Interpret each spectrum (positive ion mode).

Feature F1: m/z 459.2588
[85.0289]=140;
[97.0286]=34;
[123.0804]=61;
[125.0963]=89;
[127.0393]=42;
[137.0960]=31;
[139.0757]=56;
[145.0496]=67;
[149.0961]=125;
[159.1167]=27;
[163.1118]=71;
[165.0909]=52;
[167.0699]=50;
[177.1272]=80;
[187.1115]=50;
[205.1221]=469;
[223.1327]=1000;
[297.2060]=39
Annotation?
Best ion formula, uncertain: C23H39O9+. Confidence 0.59. Elutes at 6.1 min.
Assigned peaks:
223.1327 C13H19O3+
205.1221 C13H17O2+
187.1115 C13H15O+
177.1272 C12H17O+
167.0699 C9H11O3+
165.0909 C10H13O2+
163.1118 C11H15O+
149.0961 C10H13O+
145.0496 C6H9O4+
139.0757 C8H11O2+
127.0393 C6H7O3+
125.0963 C8H13O+
123.0804 C8H11O+
85.0289 C4H5O2+
Candidates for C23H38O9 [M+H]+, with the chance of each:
CC(C)(C)c1cc(CCC(=O)OC(O)C(O)C(O)C(O)C(O)CO)cc(C(C)(C)C)c1O 0.06
CCCCOC(C)C=CC1=C(C(=O)O)CC(OC2OC(CO)C(O)C(O)C2O)CC1(C)C (in silico) 0.04
other 0.90

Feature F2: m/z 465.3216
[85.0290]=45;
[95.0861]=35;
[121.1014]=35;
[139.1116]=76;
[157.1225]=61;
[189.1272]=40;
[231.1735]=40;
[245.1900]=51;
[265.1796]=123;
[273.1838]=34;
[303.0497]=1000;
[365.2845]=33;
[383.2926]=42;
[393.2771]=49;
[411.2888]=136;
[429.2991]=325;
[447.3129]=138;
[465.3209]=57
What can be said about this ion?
Ion formula C27H45O6+; adduct and structure open. This scan alone may not settle the call. Elutes at 5.6 min.

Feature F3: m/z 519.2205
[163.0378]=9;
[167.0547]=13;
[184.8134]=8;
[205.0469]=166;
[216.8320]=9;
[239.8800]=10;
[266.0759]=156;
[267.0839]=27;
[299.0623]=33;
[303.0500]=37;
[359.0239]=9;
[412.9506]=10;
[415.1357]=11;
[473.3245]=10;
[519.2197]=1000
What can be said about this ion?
Best ion formula, uncertain: C25H36NaO10+. This scan alone may not settle the call. Confidence 0.81. Elutes at 5.9 min.
Assigned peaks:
519.2197 C25H36NaO10+ (precursor)
415.1357 C20H24NaO8+
267.0839 C11H16NaO6+
266.0759 C11H15NaO6+•
205.0469 C9H10NaO4+
167.0547 C5H11O6+
163.0378 C7H8NaO3+

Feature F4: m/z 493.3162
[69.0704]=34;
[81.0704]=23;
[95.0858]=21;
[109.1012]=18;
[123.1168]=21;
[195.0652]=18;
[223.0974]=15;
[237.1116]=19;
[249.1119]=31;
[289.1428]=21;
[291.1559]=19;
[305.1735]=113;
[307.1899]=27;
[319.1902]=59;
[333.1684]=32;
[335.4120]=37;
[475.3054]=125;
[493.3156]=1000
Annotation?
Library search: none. Formula: undetermined. Mass differences fit H2O to 475.3054. By mass alone: 123.1168 C9H15+, 109.1012 C8H13+, 95.0858 C7H11+, 81.0704 C6H9+, 69.0704 C5H9+. Elutes at 5.9 min.

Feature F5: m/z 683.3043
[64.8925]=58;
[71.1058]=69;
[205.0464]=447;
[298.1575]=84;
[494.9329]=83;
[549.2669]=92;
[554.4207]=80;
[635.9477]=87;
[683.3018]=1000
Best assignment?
Best ion formula, uncertain: C35H48NaO12+. This scan alone may not settle the call. Elutes at 6.7 min.

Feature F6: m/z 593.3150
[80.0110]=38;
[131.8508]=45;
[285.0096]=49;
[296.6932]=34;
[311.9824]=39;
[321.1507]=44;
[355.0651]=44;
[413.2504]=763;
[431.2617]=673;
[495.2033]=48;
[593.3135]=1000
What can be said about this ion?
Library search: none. Ranked ion formulas (unconfirmed): C26H50NaO13+ 0.33. Mass differences fit C6H10O5 to 431.2617, C6H12O6 to 413.2504. Elutes at 6.4 min.

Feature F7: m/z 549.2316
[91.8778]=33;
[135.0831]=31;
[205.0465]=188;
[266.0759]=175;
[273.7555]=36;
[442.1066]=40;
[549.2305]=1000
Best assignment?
Best ion formula, uncertain: C26H38NaO11+. This scan alone may not settle the call. Confidence 0.85. Elutes at 5.8 min.
Assigned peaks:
549.2305 C26H38NaO11+ (precursor)
266.0759 C11H15NaO6+•
205.0465 C9H10NaO4+
Candidates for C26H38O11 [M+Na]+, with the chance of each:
C=CC(C)(O)CCC=C(C)C(=O)OCC1CCC2C(C=O)=COC(OC3OC(CO)C(O)C(O)C3O)C12 0.21
CC(=CCO)CCC=C(C)C(=O)OC1CC(C)C2C(OC3OC(CO)C(O)C(O)C3O)OC=C(C=O)C12 0.06
other 0.73

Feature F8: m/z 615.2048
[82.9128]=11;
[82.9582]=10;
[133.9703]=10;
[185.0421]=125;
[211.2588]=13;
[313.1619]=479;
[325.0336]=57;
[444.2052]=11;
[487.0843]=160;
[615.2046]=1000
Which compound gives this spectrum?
Likely formula C29H36O13 ([M+Na]+, ion C29H36NaO13+). Confidence 0.77. Elutes at 6.6 min.
Assigned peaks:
615.2046 C29H36NaO13+ (precursor)
487.0843 C21H20NaO12+
313.1619 C14H26NaO6+
185.0421 C6H10NaO5+

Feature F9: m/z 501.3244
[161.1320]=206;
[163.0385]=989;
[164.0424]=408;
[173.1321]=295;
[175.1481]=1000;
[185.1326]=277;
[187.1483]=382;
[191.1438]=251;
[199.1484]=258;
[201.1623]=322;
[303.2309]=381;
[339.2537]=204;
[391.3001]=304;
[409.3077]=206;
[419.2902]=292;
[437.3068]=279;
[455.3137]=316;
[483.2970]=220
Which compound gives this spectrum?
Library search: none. Formula: undetermined. By mass alone: 173.1321 C13H17+, 161.1320 C12H17+. Elutes at 5.7 min.

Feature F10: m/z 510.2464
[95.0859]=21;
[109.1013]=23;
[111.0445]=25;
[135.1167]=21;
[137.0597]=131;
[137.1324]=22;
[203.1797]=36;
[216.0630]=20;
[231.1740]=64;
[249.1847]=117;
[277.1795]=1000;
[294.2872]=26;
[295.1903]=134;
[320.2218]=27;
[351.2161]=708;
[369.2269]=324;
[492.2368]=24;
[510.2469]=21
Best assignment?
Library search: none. Ranked ion formulas (unconfirmed): C22H41NO10P+ 0.56; C29H36NO7+ 0.30; C27H37NNaO7+ 0.11. If C22H41NO10P+: fragments: 369.2269 C20H33O6+, 351.2161 C20H31O5+, 295.1903 C17H27O4+, 277.1795 C17H25O3+, 249.1847 C16H25O2+, 231.1740 C16H23O+, 137.0597 C8H9O2+. Mass differences fit C2H8NO4P to 369.2269. Elutes at 5.5 min.

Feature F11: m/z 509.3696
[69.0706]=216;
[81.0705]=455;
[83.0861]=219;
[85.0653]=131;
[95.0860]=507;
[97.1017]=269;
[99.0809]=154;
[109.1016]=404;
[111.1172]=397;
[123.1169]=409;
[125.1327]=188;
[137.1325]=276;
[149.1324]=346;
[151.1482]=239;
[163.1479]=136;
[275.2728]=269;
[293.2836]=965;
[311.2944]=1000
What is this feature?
Best ion formula, uncertain: C26H53O9+. Confidence 0.58. Elutes at 5.6 min.
Assigned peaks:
311.2944 C20H39O2+
275.2728 C20H35+
163.1479 C12H19+
151.1482 C11H19+
149.1324 C11H17+
137.1325 C10H17+
125.1327 C9H17+
123.1169 C9H15+
111.1172 C8H15+
109.1016 C8H13+
99.0809 C6H11O+
97.1017 C7H13+
95.0860 C7H11+
85.0653 C5H9O+
83.0861 C6H11+
81.0705 C6H9+
69.0706 C5H9+

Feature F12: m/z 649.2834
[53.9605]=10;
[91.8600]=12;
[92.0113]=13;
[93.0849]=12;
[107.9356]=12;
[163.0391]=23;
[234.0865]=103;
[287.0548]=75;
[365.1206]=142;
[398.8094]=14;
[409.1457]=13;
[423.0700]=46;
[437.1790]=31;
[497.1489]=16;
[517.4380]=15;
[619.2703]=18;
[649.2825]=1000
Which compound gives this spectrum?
Best ion formula, uncertain: C31H46NaO13+. Confidence 0.61. Elutes at 5.7 min.
Assigned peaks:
649.2825 C31H46NaO13+ (precursor)
437.1790 C20H30NaO9+
409.1457 C18H26NaO9+
365.1206 C16H22NaO8+
287.0548 C15H11O6+
234.0865 C11H15NaO4+•
163.0391 C9H7O3+

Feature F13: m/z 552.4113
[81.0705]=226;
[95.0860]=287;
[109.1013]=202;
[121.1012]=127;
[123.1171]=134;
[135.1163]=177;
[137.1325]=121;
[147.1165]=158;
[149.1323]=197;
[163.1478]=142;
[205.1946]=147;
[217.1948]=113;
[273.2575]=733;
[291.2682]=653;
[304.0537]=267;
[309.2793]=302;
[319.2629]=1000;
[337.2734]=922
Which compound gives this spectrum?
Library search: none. Formula: undetermined. By mass alone: 163.1478 C12H19+, 149.1323 C11H17+, 147.1165 C11H15+, 137.1325 C10H17+, 135.1163 C10H15+, 123.1171 C9H15+, 121.1012 C9H13+, 109.1013 C8H13+, 95.0860 C7H11+, 81.0705 C6H9+. Elutes at 5.5 min.

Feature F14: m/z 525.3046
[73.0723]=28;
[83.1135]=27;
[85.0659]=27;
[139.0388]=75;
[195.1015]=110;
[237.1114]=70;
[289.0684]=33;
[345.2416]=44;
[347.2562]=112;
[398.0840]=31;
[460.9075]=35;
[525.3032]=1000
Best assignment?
Likely formula C26H46O9 ([M+Na]+, ion C26H46NaO9+). This scan alone may not settle the call. Confidence 0.89. Elutes at 5.6 min.
Assigned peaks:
525.3032 C26H46NaO9+ (precursor)
347.2562 C20H36NaO3+
345.2416 C20H34NaO3+
195.1015 C11H15O3+
139.0388 C7H7O3+
85.0659 C5H9O+

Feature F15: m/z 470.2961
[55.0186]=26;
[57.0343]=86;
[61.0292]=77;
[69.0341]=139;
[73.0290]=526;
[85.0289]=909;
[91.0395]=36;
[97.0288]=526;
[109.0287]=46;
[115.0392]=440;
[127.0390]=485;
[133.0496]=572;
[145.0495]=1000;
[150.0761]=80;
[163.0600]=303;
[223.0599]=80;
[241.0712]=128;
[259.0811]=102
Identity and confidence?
Likely formula C21H40O10 ([M+NH4]+, ion C21H44NO10+). Confidence 0.84. Elutes at 6.3 min.
Assigned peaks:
241.0712 C11H13O6+
223.0599 C11H11O5+
163.0600 C6H11O5+
150.0761 C5H12NO4+
145.0495 C6H9O4+
133.0496 C5H9O4+
127.0390 C6H7O3+
115.0392 C5H7O3+
109.0287 C6H5O2+
97.0288 C5H5O2+
85.0289 C4H5O2+
73.0290 C3H5O2+
69.0341 C4H5O+
61.0292 C2H5O2+
57.0343 C3H5O+

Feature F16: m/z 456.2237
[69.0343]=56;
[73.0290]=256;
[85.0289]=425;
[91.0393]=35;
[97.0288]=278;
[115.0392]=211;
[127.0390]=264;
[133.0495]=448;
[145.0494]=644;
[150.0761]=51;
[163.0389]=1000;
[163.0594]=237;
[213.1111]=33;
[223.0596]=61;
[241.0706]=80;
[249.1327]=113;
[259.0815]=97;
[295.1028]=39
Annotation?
Best ion formula, uncertain: C22H34NO9+. Confidence 0.65. Elutes at 5.9 min.
Assigned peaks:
259.0815 C11H15O7+
249.1327 C11H21O6+
241.0706 C11H13O6+
223.0596 C11H11O5+
163.0594 C6H11O5+
163.0389 C9H7O3+
150.0761 C5H12NO4+
145.0494 C6H9O4+
133.0495 C5H9O4+
127.0390 C6H7O3+
115.0392 C5H7O3+
97.0288 C5H5O2+
85.0289 C4H5O2+
73.0290 C3H5O2+
69.0343 C4H5O+

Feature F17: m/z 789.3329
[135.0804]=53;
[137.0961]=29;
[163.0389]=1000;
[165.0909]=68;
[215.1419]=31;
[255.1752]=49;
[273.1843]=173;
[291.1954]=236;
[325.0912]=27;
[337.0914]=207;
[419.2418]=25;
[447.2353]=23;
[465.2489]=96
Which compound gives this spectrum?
Best ion formula, uncertain: C40H53O16+. Confidence 0.57. Elutes at 5.7 min.
Assigned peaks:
465.2489 C25H37O8+
337.0914 C16H17O8+
291.1954 C18H27O3+
273.1843 C18H25O2+
255.1752 C18H23O+
165.0909 C10H13O2+
163.0389 C9H7O3+
135.0804 C9H11O+

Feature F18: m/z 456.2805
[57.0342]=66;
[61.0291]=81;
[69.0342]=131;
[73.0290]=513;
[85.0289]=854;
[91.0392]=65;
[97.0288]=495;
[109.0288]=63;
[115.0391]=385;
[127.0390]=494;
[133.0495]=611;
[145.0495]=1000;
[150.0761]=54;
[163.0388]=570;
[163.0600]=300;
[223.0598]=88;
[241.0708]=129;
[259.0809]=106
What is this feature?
Tentatively CCCCCCCCOC1OC(COC2OC(C)C(O)C(O)C2O)C(O)C(O)C1O or a related isomer (C20H38O10, [M+NH4]+). Class: Fatty Acyls. Confidence 0.52. Elutes at 5.9 min.
Assigned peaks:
241.0708 C11H13O6+
223.0598 C11H11O5+
163.0600 C6H11O5+
163.0388 C9H7O3+
150.0761 C5H12NO4+
145.0495 C6H9O4+
133.0495 C5H9O4+
127.0390 C6H7O3+
115.0391 C5H7O3+
109.0288 C6H5O2+
97.0288 C5H5O2+
91.0392 C3H7O3+
85.0289 C4H5O2+
73.0290 C3H5O2+
69.0342 C4H5O+
61.0291 C2H5O2+
57.0342 C3H5O+

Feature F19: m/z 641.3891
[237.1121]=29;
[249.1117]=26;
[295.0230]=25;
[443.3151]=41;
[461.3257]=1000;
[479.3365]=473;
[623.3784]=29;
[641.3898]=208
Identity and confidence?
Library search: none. Ranked ion formulas (unconfirmed): C34H57O11+ 0.80. If right, neutral C34H56O11, [M+H]+. If C34H57O11+: peaks explained: 479.3365 C28H47O6+, 461.3257 C28H45O5+, 443.3151 C28H43O4+. Mass differences fit C6H10O5 to 479.3365, C6H12O6 to 461.3257. Elutes at 5.7 min.

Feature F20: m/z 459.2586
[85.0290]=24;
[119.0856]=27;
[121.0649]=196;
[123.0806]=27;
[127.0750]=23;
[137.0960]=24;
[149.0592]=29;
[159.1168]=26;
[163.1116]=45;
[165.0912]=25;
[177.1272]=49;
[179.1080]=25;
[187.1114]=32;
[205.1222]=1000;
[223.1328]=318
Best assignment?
Best ion formula, uncertain: C23H39O9+. Another ion of the same compound would help confirm this. Confidence 0.69. Elutes at 6.5 min.
Assigned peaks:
223.1328 C13H19O3+
205.1222 C13H17O2+
177.1272 C12H17O+
163.1116 C11H15O+
121.0649 C8H9O+

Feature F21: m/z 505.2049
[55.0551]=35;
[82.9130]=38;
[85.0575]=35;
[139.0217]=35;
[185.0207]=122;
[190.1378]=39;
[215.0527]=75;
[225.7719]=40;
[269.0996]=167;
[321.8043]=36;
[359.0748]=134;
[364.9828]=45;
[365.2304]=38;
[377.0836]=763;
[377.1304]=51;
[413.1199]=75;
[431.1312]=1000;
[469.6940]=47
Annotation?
Likely formula C24H34O10 ([M+Na]+, ion C24H34NaO10+). This scan alone may not settle the call. Confidence 0.75. Elutes at 6.6 min.
Assigned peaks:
431.1312 C20H24NaO9+ (loss of C4H10O)
377.0836 C16H18NaO9+
359.0748 C16H16NaO8+
269.0996 C11H18NaO6+
215.0527 C7H12NaO6+
185.0207 C9H6NaO3+

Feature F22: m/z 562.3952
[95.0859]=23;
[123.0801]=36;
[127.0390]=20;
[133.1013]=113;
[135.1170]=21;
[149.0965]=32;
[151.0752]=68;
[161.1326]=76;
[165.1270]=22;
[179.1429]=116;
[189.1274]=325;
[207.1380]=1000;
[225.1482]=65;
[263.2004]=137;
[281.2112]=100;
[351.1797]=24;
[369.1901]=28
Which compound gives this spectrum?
Tentatively CCCCCCCCCCCCCC(CCCC(CC(=O)OC(CO)COC(C)=O)OC(C)=O)OC(C)=O or a related isomer (C29H52O9, [M+NH4]+). This scan alone may not settle the call. Confidence 0.51. Elutes at 7.4 min.
Assigned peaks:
281.2112 C17H29O3+
263.2004 C17H27O2+
225.1482 C13H21O3+
207.1380 C13H19O2+
189.1274 C13H17O+
179.1429 C12H19O+
161.1326 C12H17+
151.0752 C9H11O2+
133.1013 C10H13+
Candidates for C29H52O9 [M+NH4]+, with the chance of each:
CCCCCCCCCCCCCCC(CCC(CC(=O)OC(CO)COC(C)=O)OC(C)=O)OC(C)=O 0.07
CCCCCCCCCCCCCC(CCCC(CC(=O)OC(CO)COC(C)=O)OC(C)=O)OC(C)=O 0.05
CCCCCCCCCCCC(CCCCCC(CC(=O)OC(CO)COC(C)=O)OC(C)=O)OC(C)=O 0.04
CCCCCCCCCCCCC(CCCCC(CC(=O)OC(CO)COC(C)=O)OC(C)=O)OC(C)=O 0.03
other 0.81

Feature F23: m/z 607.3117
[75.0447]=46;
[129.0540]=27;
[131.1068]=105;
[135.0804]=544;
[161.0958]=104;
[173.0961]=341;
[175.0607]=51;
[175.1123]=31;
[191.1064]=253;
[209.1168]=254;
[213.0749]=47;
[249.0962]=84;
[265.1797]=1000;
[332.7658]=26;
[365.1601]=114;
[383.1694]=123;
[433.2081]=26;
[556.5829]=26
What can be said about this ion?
Likely formula C32H46O11 ([M+H]+, ion C32H47O11+). Class: Benzene and substituted derivatives. Confidence 0.73. Elutes at 7.1 min.
Assigned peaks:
383.1694 C19H27O8+
365.1601 C19H25O7+
265.1797 C16H25O3+
249.0962 C10H17O7+
209.1168 C12H17O3+
191.1064 C12H15O2+
175.0607 C7H11O5+
173.0961 C12H13O+
161.0958 C11H13O+
135.0804 C9H11O+
131.1068 C7H15O2+
75.0447 C3H7O2+

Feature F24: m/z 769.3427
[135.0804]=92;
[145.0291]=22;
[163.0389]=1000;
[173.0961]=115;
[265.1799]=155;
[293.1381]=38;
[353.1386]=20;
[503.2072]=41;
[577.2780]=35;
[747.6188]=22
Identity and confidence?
Likely formula C41H52O14 ([M+H]+, ion C41H53O14+). Confidence 0.72. Elutes at 7.4 min.
Assigned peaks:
503.2072 C30H31O7+
265.1799 C16H25O3+
173.0961 C12H13O+
163.0389 C9H7O3+
135.0804 C9H11O+

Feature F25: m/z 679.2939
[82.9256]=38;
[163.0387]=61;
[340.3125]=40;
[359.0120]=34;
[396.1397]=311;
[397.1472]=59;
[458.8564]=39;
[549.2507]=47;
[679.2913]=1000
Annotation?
Best ion formula, uncertain: C32H48NaO14+. Confidence 0.74. Elutes at 6.0 min.
Assigned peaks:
679.2913 C32H48NaO14+ (precursor)
549.2507 C23H42NaO13+
397.1472 C17H26NaO9+
396.1397 C17H25NaO9+•
163.0387 C9H7O3+

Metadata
Sample origin: Vaccinium angustifolium
Instrument: Orbitrap Fusion
Study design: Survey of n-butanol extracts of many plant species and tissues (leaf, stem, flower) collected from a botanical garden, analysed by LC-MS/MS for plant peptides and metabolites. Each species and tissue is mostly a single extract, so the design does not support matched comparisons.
Material: leaf
Setting: botanical garden, adult live plants
Study: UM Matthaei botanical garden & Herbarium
